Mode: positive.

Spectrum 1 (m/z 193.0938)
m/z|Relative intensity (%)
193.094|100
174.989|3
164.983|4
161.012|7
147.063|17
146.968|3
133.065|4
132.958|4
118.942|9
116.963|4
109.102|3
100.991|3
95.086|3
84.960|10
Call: Low-mass fragments fit 95.086 C7H11+.

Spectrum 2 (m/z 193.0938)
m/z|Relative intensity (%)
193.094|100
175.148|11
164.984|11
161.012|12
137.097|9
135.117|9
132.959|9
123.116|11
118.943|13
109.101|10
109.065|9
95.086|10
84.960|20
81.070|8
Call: Best ion formula, uncertain: C8H14N2NaO2+. This ion alone may not settle the call.

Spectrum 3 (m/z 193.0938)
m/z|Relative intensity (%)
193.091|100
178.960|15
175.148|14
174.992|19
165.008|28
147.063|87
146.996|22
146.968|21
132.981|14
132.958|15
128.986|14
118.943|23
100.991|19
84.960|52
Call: No confident match or formula.

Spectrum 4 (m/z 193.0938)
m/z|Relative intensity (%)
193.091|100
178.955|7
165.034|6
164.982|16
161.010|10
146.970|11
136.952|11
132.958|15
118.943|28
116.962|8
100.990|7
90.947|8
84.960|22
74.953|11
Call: Best ion formula, uncertain: C8H14N2NaO2+. This ion alone may not settle the call.

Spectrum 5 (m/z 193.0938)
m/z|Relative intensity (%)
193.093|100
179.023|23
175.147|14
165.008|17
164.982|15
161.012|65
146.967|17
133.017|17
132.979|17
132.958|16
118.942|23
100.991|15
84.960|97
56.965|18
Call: No confident match or formula.

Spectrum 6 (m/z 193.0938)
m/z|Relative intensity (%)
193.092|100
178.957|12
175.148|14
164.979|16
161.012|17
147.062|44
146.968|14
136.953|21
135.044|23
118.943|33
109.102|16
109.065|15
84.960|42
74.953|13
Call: Low-mass fragments fit 109.065 C7H9O+.

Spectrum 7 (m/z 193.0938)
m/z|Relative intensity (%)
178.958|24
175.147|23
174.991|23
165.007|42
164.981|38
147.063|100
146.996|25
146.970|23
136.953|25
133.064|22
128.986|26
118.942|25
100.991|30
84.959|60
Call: Unknown.

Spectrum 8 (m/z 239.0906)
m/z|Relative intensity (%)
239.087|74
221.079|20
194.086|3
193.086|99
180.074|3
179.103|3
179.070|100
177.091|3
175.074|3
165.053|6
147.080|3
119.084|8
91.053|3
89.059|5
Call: Precursor loses H2O to 221.079, CH2O2 to 193.086, C2H4O2 to 179.070. Formula candidates: C12H15O5+ (score 0.97, explains 51%). Top candidate: [M+H]+ of C12H14O5. If C12H15O5+: assigned ions: 193.086 C11H13O3+, 179.070 C10H11O3+, 89.059 C4H9O2+.

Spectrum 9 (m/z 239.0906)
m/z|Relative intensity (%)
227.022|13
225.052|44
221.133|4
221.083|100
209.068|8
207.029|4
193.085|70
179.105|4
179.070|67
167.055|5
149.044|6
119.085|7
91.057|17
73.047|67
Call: Precursor loses CH2O2 to 193.085, C2H4O2 to 179.070. Low-mass fragments fit 119.085 C9H11+.

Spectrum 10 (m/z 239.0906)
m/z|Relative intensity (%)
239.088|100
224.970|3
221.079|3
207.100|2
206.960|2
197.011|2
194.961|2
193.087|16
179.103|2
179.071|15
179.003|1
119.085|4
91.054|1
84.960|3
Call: Precursor loses CH2O2 to 193.087, C2H4O2 to 179.071. Formula candidates: C12H15O5+ (score 0.96, explains 37%). Top candidate: [M+H]+ of C12H14O5. If C12H15O5+: fragment formulas: 193.087 C11H13O3+, 179.071 C10H11O3+, 119.085 C9H11+, 91.054 C7H7+.

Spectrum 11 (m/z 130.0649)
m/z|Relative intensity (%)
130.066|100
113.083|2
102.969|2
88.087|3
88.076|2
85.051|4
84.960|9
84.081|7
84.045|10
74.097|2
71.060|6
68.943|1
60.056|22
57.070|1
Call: Composition C9H8N+; not identified further. Possibly formed in the source.

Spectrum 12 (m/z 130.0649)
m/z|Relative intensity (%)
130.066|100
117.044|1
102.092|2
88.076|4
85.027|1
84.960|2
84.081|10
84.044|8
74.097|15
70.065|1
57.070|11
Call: Composition C9H8N+; not identified further. Possibly formed in the source.

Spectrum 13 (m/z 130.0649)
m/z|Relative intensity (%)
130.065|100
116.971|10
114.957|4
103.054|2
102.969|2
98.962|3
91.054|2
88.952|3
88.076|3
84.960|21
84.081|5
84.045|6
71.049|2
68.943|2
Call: Composition C9H8N+; not identified further. Possibly formed in the source.

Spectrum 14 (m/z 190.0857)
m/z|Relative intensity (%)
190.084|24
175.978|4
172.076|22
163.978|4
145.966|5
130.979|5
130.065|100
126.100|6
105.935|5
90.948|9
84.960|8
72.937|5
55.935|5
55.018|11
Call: Tentatively Indole-3-propionic acid, O=C(O)CCc1c[nH]c2ccccc12 (C11H11NO2, [M+H]+). Likely class: Indoles and derivatives.
Chance of each structure for C11H11NO2 [M+H]+: Indole-3-propionic acid, O=C(O)CCc1c[nH]c2ccccc12: 64% | not listed: 36%
Assigned peaks: 55.018: C3H3O+ (C8H9NO lost) | 130.065: C9H8N+ (C2H4O2 lost) | 172.076: C11H10NO+ (H2O lost) | 190.084: C11H12NO2+ precursor

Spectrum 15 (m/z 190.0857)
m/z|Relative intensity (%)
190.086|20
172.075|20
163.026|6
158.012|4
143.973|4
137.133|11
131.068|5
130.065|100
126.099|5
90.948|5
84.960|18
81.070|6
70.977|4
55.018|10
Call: [M+H]+ of C11H11NO2; a weak lead is Indole-3-propionic acid, O=C(O)CCc1c[nH]c2ccccc12 or something close to it. Likely class: Indoles and derivatives.
Chance of each structure for C11H11NO2 [M+H]+: Indole-3-propionic acid, O=C(O)CCc1c[nH]c2ccccc12: 34% | not listed: 66%
Assigned peaks: 55.018: C3H3O+ (C8H9NO lost) | 81.070: C6H9+ (C5H3NO2 lost) | 130.065: C9H8N+ (C2H4O2 lost) | 172.075: C11H10NO+ (H2O lost) | 190.086: C11H12NO2+ precursor

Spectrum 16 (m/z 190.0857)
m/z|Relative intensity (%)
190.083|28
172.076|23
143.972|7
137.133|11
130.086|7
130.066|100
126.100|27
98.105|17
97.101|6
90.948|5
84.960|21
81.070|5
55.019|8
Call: [M+H]+ of C11H11NO2; a weak lead is Indole-3-propionic acid, O=C(O)CCc1c[nH]c2ccccc12 or something close to it. Likely class: Indoles and derivatives.
Chance of each structure for C11H11NO2 [M+H]+: Indole-3-propionic acid, O=C(O)CCc1c[nH]c2ccccc12: 34% | not listed: 66%
Assigned peaks: 55.019: C3H3O+ (C8H9NO lost) | 81.070: C6H9+ (C5H3NO2 lost) | 130.066: C9H8N+ (C2H4O2 lost) | 172.076: C11H10NO+ (H2O lost)

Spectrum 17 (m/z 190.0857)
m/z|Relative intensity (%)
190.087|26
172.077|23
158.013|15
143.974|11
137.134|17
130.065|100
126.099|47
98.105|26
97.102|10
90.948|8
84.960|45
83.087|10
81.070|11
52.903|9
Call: Ion C11H12NO2+, likely [M+H]+ of C11H11NO2; structure open.

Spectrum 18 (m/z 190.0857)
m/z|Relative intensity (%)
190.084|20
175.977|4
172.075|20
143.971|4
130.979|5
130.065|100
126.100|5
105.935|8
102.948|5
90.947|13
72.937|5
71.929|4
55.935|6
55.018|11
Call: Tentatively Indole-3-propionic acid, O=C(O)CCc1c[nH]c2ccccc12 (C11H11NO2, [M+H]+).
Chance of each structure for C11H11NO2 [M+H]+: Indole-3-propionic acid, O=C(O)CCc1c[nH]c2ccccc12: 64% | not listed: 36%
Assigned peaks: 55.018: C3H3O+ (C8H9NO lost) | 130.065: C9H8N+ (C2H4O2 lost) | 172.075: C11H10NO+ (H2O lost) | 190.084: C11H12NO2+ precursor

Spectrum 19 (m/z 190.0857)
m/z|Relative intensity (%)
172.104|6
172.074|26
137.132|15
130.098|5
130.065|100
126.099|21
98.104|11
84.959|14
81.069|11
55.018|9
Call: Tentatively Indole-3-propionic acid, O=C(O)CCc1c[nH]c2ccccc12 (C11H11NO2, [M+H]+). Likely class: Indoles and derivatives.
Chance of each structure for C11H11NO2 [M+H]+: Indole-3-propionic acid, O=C(O)CCc1c[nH]c2ccccc12: 55% | not listed: 45%
Assigned peaks: 55.018: C3H3O+ (C8H9NO lost) | 81.069: C6H9+ (C5H3NO2 lost) | 130.065: C9H8N+ (C2H4O2 lost)

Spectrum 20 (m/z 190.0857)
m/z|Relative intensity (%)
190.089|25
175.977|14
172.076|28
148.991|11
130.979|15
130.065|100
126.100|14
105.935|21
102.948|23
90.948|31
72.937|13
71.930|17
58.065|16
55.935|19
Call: Tentatively Indole-3-propionic acid, O=C(O)CCc1c[nH]c2ccccc12 (C11H11NO2, [M+H]+).

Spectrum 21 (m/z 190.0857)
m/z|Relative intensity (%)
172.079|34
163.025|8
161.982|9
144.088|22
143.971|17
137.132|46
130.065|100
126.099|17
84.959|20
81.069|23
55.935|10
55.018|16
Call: [M+H]+ of C11H11NO2; a weak lead is Indole-3-propionic acid, O=C(O)CCc1c[nH]c2ccccc12 or something close to it.

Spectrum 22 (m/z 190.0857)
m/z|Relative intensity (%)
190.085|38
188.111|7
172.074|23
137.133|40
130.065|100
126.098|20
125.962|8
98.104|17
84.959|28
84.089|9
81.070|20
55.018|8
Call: Tentatively Indole-3-propionic acid, O=C(O)CCc1c[nH]c2ccccc12 (C11H11NO2, [M+H]+).

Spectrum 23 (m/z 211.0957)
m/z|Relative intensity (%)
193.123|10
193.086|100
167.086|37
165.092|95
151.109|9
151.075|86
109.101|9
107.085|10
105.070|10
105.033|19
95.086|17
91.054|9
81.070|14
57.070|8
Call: Ion C11H15O4+, likely [M+H]+ of C11H14O4; structure open.
Assigned peaks: 57.070: C4H9+ (C7H6O4 lost) | 81.070: C6H9+ (C5H6O4 lost) | 91.054: C7H7+ (C4H8O4 lost) | 95.086: C7H11+ (C4H4O4 lost) | 105.033: C7H5O+ (C4H10O3 lost) | 105.070: C8H9+ (C3H6O4 lost) | 107.085: C8H11+ (C3H4O4 lost) | 109.101: C8H13+ (C3H2O4 lost) | 151.075: C9H11O2+ (C2H4O2 lost) | 193.086: C11H13O3+ (H2O lost)

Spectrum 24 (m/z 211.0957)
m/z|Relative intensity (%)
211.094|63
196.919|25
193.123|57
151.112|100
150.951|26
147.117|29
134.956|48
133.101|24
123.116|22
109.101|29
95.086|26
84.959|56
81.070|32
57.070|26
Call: Low-mass fragments fit 151.112 C10H15O+, 133.101 C10H13+, 123.116 C9H15+, 109.101 C8H13+, 95.086 C7H11+, 81.070 C6H9+, 57.070 C4H9+.

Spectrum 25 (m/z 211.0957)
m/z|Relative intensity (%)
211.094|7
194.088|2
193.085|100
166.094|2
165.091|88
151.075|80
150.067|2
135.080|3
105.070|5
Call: [M+H]+ of C11H14O4; a weak lead is 3-(3,5-dimethoxyphenyl)propanoic acid, COc1cc(CCC(=O)O)cc(OC)c1 or something close to it. Likely class: Phenylpropanoic acids.
Chance of each structure for C11H14O4 [M+H]+: 3-(3,5-dimethoxyphenyl)propanoic acid, COc1cc(CCC(=O)O)cc(OC)c1: 38% | not listed: 62%
Assigned peaks: 105.070: C8H9+ (C3H6O4 lost) | 151.075: C9H11O2+ (C2H4O2 lost) | 165.091: C10H13O2+ (CH2O2 lost) | 193.085: C11H13O3+ (H2O lost) | 211.094: C11H15O4+ precursor

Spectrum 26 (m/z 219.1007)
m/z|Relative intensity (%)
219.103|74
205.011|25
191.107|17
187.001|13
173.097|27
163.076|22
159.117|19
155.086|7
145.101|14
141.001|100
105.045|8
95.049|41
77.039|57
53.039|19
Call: Precursor loses CO to 191.107, C2H2O3 to 145.101. Low-mass fragments fit 159.117 C12H15+, 155.086 C12H11+, 145.101 C11H13+, 95.049 C6H7O+, 77.039 C6H5+, 53.039 C4H5+.

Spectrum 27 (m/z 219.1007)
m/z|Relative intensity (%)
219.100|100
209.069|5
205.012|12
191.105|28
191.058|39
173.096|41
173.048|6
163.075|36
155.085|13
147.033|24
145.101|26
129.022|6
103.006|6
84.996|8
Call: Composition C13H15O3+; not identified further.

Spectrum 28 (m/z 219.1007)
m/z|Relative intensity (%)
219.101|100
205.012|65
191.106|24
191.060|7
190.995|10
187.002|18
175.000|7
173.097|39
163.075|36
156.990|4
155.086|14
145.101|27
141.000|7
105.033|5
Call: Best ion formula, uncertain: C13H15O3+.

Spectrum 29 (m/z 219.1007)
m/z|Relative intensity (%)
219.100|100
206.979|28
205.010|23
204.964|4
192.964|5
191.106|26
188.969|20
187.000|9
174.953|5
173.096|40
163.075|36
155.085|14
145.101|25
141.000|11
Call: Precursor loses CO to 191.106, CH2O2 to 173.096, CH2O2 + H2O to 155.085, C2H2O3 to 145.101. Low-mass fragments fit 155.085 C12H11+, 145.101 C11H13+.
